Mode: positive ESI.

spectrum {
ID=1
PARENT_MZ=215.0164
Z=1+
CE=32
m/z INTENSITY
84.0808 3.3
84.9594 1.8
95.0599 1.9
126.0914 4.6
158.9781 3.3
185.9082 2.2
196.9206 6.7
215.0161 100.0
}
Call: Reads as inorganic or metal-containing ion. Estimated probability 0.80. Observed at 2.2 min.

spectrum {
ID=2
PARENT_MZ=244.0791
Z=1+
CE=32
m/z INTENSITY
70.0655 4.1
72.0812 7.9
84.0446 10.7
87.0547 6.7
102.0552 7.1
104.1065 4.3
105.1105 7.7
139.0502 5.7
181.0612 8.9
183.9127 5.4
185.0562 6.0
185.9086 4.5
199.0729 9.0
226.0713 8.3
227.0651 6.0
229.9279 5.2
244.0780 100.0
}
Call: Ion formula probably C8H15NNaO6+. A better scan would help confirm this. Observed at 2.3 min.

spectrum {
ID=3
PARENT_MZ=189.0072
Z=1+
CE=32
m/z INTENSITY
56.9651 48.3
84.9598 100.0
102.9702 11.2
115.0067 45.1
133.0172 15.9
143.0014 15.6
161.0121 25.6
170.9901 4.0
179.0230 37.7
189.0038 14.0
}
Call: Likely calcium adduct ion: CaC5H9O5+. Estimated probability 0.90. Observed at 2.3 min.

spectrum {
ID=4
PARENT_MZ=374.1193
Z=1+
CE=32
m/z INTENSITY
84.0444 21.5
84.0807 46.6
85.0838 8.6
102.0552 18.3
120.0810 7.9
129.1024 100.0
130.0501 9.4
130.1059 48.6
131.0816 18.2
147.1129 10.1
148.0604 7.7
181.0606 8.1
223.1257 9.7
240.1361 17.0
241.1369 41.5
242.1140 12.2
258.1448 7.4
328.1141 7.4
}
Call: Likely formula C14H19N3O9 ([M+H]+, ion C14H20N3O9+). A better scan would help confirm this. Estimated probability 0.85. The spectrum may be mixed. Observed at 2.2 min.
Ranked candidates: Glu-Glu-Asp, NC(CCC(=O)O)C(=O)NC(CCC(=O)O)C(=O)NC(CC(=O)O)C(=O)O as [M+H-H2O]+: 0.10; O=C(O)CCC(NC(=O)C1CCC(=O)N1)C(=O)NC(CC(=O)O)C(=O)O as [M+H]+ (in silico): 0.09; other: 0.81
Peaks: 328.1141 C13H18N3O7+ (loss of CH2O2); 258.1448 C11H20N3O4+; 242.1140 C10H16N3O4+; 240.1361 C13H20O4+•; 181.0606 C8H9N2O3+; 148.0604 C5H10NO4+; 147.1129 C6H15N2O2+; 131.0816 C5H11N2O2+; 130.0501 C5H8NO3+; 129.1024 C6H13N2O+; 120.0810 C8H10N+; 102.0552 C4H8NO2+; 84.0807 C5H10N+; 84.0444 C4H6NO+

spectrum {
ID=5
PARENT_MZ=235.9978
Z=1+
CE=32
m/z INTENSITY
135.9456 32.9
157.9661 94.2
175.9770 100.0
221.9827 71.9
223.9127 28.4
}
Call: Reads as inorganic or metal-containing ion. Estimated probability 0.65. Observed at 2.3 min.

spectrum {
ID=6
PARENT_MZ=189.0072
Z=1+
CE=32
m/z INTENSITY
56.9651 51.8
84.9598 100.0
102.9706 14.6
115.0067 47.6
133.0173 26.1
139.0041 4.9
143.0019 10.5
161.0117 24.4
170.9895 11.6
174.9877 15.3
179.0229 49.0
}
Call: Likely calcium adduct ion: CaC5H9O5+. Estimated probability 0.90. Observed at 2.3 min.

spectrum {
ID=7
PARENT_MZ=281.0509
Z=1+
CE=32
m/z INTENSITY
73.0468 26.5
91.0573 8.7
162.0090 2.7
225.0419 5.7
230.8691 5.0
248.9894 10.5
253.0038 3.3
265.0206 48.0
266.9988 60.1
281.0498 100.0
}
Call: Reads as siloxane background ion. Estimated probability 0.95. Observed at 2.2 min.

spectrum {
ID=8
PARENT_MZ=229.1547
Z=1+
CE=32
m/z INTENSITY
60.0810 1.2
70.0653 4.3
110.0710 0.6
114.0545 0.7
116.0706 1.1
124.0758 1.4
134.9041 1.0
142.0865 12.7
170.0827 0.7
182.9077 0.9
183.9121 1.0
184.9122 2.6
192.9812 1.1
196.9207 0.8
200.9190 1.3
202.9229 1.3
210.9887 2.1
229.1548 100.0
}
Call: Likely Tmap, CC(C(=O)N1CCCC1C(=O)[O-])[N+](C)(C)C (C11H21N2O3, [M]+). Estimated probability 0.70. Observed at 2.1 min.
Ranked candidates for C11H20N2O3 [M]+: Tmap, CC(C(=O)N1CCCC1C(=O)[O-])[N+](C)(C)C: 0.70; other: 0.30
Peaks: 229.1548 C11H21N2O3+ precursor; 142.0865 C7H12NO2+ (loss of C4H9NO); 124.0758 C7H10NO+; 116.0706 C5H10NO2+; 114.0545 C5H8NO2+; 70.0653 C4H8N+ pyrrolinium (proline/pyrrolidine immonium); 60.0810 C3H10N+ protonated trimethylamine

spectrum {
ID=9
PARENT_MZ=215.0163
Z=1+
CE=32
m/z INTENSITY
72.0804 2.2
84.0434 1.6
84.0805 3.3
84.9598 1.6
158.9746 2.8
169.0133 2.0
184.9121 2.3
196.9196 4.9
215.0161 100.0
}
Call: Reads as inorganic or metal-containing ion. A better scan would help confirm this. Estimated probability 0.78. Observed at 2.3 min.

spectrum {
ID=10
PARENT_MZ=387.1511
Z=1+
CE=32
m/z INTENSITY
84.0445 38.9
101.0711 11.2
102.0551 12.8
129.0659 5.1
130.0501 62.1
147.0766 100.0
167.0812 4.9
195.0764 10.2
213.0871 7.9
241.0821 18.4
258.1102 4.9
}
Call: The ion is C15H23N4O8+. Estimated probability 0.99. Observed at 2.2 min.
Ranked candidates: Glu-Glu-Gln, NC(=O)CCC(NC(=O)C(CCC(=O)O)NC(=O)C(N)CCC(=O)O)C(=O)O as [M+H-H2O]+: 0.20; NC(=O)CCC(NC(=O)C(CCC(=O)O)NC(=O)C1CCC(=O)N1)C(=O)O as [M+H]+ (in silico): 0.09; other: 0.71
Peaks: 241.0821 C10H13N2O5+; 213.0871 C9H13N2O4+; 195.0764 C9H11N2O3+; 167.0812 C8H11N2O2+; 147.0766 C5H11N2O3+; 130.0501 C5H8NO3+; 129.0659 C5H9N2O2+; 102.0551 C4H8NO2+; 101.0711 C4H9N2O+; 84.0445 C4H6NO+

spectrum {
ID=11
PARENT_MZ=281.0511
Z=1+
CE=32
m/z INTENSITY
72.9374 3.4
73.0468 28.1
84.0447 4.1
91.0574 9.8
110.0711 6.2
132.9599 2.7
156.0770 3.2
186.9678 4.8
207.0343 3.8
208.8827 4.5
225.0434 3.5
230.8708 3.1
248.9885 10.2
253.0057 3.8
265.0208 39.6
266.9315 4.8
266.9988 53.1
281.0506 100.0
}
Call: Reads as siloxane background ion. Estimated probability 0.95. Observed at 2.3 min.

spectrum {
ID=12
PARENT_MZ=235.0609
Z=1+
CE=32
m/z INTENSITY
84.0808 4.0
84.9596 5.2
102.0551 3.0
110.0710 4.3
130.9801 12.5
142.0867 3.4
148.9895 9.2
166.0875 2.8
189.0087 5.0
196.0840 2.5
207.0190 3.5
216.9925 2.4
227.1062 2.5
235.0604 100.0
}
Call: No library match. No formula scored well. By mass alone: 110.0710 C5H8N3+, 102.0551 C4H8NO2+, 84.0808 C5H10N+. The spectrum may be mixed. Observed at 2.3 min.

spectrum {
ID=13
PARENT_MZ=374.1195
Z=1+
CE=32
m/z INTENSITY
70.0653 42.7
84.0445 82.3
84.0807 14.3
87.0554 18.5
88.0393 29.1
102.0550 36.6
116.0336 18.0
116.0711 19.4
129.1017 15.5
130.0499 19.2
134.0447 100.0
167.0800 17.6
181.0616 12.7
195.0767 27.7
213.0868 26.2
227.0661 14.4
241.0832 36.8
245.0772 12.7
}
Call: Likely formula C14H19N3O9 ([M+H]+, ion C14H20N3O9+). Estimated probability 0.89. The spectrum may be mixed. Observed at 2.3 min.
Ranked candidates: Glu-Glu-Asp, NC(CCC(=O)O)C(=O)NC(CCC(=O)O)C(=O)NC(CC(=O)O)C(=O)O as [M+H-H2O]+: 0.11; O=C(O)CCC(NC(=O)C1CCC(=O)N1)C(=O)NC(CC(=O)O)C(=O)O as [M+H]+ (in silico): 0.10; other: 0.79
Peaks: 245.0772 C9H13N2O6+; 227.0661 C9H11N2O5+; 213.0868 C9H13N2O4+; 195.0767 C9H11N2O3+; 181.0616 C8H9N2O3+; 134.0447 C4H8NO4+; 130.0499 C5H8NO3+; 129.1017 C6H13N2O+; 116.0711 C5H10NO2+; 116.0336 C4H6NO3+; 102.0550 C4H8NO2+; 88.0393 C3H6NO2+; 87.0554 C3H7N2O+; 84.0807 C5H10N+; 84.0445 C4H6NO+; 70.0653 C4H8N+

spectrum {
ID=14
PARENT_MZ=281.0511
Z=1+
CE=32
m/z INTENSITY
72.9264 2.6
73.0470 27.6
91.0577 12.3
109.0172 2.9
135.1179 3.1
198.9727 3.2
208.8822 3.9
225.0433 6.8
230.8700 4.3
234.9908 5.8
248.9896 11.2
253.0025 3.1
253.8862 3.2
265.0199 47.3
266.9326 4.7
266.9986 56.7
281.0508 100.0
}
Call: Reads as siloxane background ion. Estimated probability 0.95. Observed at 2.2 min.

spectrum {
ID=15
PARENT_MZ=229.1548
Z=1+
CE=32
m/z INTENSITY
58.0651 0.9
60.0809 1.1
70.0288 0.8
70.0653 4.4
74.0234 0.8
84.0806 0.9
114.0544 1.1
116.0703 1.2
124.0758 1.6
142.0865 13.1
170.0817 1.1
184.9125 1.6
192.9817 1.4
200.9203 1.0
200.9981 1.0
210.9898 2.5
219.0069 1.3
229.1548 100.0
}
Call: Tentatively Tmap, CC(C(=O)N1CCCC1C(=O)[O-])[N+](C)(C)C (C11H21N2O3, [M]+). Estimated probability 0.68. Observed at 2.2 min.
Ranked candidates for C11H20N2O3 [M]+: Tmap, CC(C(=O)N1CCCC1C(=O)[O-])[N+](C)(C)C: 0.68; other: 0.32
Peaks: 229.1548 C11H21N2O3+ precursor; 170.0817 C8H12NO3+ (loss of C3H9N); 142.0865 C7H12NO2+ (loss of C4H9NO); 124.0758 C7H10NO+; 116.0703 C5H10NO2+; 114.0544 C5H8NO2+; 84.0806 C5H10N+; 74.0234 C2H4NO2+; 70.0653 C4H8N+; 70.0288 C3H4NO+; 60.0809 C3H10N+; 58.0651 C3H8N+

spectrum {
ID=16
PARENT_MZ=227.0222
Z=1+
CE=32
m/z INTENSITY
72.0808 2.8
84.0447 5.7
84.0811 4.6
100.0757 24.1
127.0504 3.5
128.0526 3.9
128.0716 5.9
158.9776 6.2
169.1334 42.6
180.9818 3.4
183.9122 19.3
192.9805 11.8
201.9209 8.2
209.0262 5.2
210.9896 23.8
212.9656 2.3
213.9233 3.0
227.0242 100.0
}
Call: Reads as inorganic or metal-containing ion. A better scan would help confirm this. Estimated probability 0.78. The spectrum may be mixed. Observed at 2.3 min.

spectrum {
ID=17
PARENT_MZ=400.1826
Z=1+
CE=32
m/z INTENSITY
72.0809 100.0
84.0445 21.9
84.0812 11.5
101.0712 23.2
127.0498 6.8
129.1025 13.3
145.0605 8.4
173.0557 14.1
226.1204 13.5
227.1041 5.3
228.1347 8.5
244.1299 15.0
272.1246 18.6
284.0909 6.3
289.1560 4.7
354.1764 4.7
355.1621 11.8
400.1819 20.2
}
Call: Likely formula C16H25N5O7 ([M+H]+, ion C16H26N5O7+). Estimated probability 0.86. Observed at 2.2 min.
Ranked candidates for C16H25N5O7 [M+H]+: CC(C)C1NC(=O)CNC(=O)C(CC(=O)O)NC(=O)C(CCC(N)=O)NC1=O (in silico): 0.11; other: 0.89
Peaks: 400.1819 C16H26N5O7+ precursor; 355.1621 C15H23N4O6+ (loss of CH3NO); 354.1764 C15H24N5O5+ (loss of CH2O2); 272.1246 C11H18N3O5+; 244.1299 C10H18N3O4+; 228.1347 C10H18N3O3+; 226.1204 C12H18O4+•; 173.0557 C6H9N2O4+; 145.0605 C5H9N2O3+; 129.1025 C6H13N2O+; 127.0498 C5H7N2O2+; 101.0712 C4H9N2O+; 84.0812 C5H10N+; 84.0445 C4H6NO+; 72.0809 C4H10N+

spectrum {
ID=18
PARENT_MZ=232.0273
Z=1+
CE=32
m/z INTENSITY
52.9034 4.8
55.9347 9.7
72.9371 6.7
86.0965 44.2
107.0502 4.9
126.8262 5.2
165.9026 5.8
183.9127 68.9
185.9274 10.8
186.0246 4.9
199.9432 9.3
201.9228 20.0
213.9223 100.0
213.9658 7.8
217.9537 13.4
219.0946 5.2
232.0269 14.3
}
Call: Reads as inorganic or metal-containing ion. Estimated probability 0.80. Observed at 2.2 min.

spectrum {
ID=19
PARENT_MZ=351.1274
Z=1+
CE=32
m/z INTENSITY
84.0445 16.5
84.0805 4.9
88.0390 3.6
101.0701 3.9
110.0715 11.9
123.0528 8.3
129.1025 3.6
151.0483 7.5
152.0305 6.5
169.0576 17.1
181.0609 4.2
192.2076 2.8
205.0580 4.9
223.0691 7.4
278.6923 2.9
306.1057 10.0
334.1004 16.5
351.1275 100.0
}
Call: Ion formula probably C13H20N4NaO6+. Estimated probability 0.79. The spectrum may be mixed. Observed at 2.1 min.
Peaks: 351.1275 C13H20N4NaO6+ precursor; 334.1004 C13H17N3NaO6+ (loss of NH3); 306.1057 C12H17N3NaO5+ (loss of CH3NO); 223.0691 C8H12N2NaO4+; 205.0580 C8H10N2NaO3+; 181.0609 C8H9N2O3+; 151.0483 C5H8N2NaO2+; 129.1025 C6H13N2O+; 123.0528 C4H8N2NaO+; 110.0715 C5H8N3+; 101.0701 C4H9N2O+; 88.0390 C3H6NO2+; 84.0805 C5H10N+; 84.0445 C4H6NO+

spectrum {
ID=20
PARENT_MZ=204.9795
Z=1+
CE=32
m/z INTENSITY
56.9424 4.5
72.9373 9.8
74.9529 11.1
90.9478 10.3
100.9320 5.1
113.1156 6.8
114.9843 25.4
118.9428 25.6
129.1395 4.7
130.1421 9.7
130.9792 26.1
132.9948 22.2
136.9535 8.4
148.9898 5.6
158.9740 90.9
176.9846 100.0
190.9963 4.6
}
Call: Reads as inorganic or metal-containing ion. Estimated probability 0.80. Observed at 2.3 min.

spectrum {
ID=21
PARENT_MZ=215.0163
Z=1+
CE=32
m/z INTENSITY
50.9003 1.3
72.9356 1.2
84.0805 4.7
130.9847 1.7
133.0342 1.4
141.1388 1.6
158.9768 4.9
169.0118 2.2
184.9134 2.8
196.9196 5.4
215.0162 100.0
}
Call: Reads as inorganic or metal-containing ion. A better scan would help confirm this. Estimated probability 0.78. Observed at 2.3 min.

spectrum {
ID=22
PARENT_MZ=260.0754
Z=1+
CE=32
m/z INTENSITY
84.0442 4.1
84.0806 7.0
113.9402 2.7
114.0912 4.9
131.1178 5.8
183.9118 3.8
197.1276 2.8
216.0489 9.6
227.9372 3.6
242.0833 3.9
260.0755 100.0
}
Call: The ion is C9H11N5NaO3+. Another ion of the same compound would help confirm this. Observed at 2.2 min.

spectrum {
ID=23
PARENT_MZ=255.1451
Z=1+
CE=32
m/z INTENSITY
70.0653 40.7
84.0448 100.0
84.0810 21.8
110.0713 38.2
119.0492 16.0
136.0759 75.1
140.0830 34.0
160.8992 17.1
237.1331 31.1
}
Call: Ion formula probably C11H19N4O3+. Estimated probability 0.74. The spectrum may be mixed. Observed at 2.3 min.
Ranked candidates for C11H18N4O3 [M+H]+: Argpyrimidine, Cc1nc(NCCCC(N)C(=O)O)nc(C)c1O: 0.10; other: 0.90
Peaks: 136.0759 C8H10NO+; 119.0492 C8H7O+; 110.0713 C5H8N3+; 84.0810 C5H10N+; 84.0448 C4H6NO+; 70.0653 C4H8N+

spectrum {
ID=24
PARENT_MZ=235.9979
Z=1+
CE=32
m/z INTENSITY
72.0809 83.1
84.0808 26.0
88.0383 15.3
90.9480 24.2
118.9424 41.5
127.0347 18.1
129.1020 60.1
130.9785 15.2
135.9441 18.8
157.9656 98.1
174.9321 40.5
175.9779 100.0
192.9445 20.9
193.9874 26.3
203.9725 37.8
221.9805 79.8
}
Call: Reads as inorganic or metal-containing ion. Estimated probability 0.80. Observed at 2.3 min.

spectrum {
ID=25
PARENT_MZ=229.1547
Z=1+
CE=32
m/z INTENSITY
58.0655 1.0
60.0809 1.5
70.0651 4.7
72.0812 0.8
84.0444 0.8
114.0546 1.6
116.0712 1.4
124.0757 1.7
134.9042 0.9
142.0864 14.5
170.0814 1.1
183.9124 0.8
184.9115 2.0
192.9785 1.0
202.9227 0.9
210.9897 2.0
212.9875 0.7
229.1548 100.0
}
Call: Tentatively Tmap, CC(C(=O)N1CCCC1C(=O)[O-])[N+](C)(C)C (C11H21N2O3, [M]+). Estimated probability 0.70. Observed at 2.3 min.
Ranked candidates for C11H20N2O3 [M]+: Tmap, CC(C(=O)N1CCCC1C(=O)[O-])[N+](C)(C)C: 0.70; other: 0.30
Peaks: 229.1548 C11H21N2O3+ precursor; 170.0814 C8H12NO3+ (loss of C3H9N); 142.0864 C7H12NO2+ (loss of C4H9NO); 124.0757 C7H10NO+; 116.0712 C5H10NO2+; 114.0546 C5H8NO2+; 84.0444 C4H6NO+; 72.0812 C4H10N+; 70.0651 C4H8N+; 60.0809 C3H10N+; 58.0655 C3H8N+

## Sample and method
Organism or sample type: Homo sapiens
Mass spectrometer: Thermo Q Exactive HF-X Orbitrap
Preparation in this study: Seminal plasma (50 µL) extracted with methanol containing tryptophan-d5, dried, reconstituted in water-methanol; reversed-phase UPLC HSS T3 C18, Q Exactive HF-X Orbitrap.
Sample metadata: birth outcome: Live birth; material: seminal plasma; clinical group: normal semen quality; chromatography: Reversed phase; Acquity UPLC HSS T3 C18 (100 x 2.1mm, 1.8um)
Study: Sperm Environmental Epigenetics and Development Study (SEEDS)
